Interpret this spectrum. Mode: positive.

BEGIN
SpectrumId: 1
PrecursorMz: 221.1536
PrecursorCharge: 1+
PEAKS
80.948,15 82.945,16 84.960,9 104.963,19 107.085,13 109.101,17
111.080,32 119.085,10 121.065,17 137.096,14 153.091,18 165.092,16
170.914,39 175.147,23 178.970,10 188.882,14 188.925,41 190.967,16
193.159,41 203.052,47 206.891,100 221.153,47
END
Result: Ion C14H21O2+, likely [M+H]+ of C14H20O2; structure open. Some main peaks are unassigned, so the spectrum may be mixed. Elutes at 51 s.

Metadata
Organism or sample type: Mus musculus
MS platform: Q Exactive HF
Material: pancreatic islets
Project: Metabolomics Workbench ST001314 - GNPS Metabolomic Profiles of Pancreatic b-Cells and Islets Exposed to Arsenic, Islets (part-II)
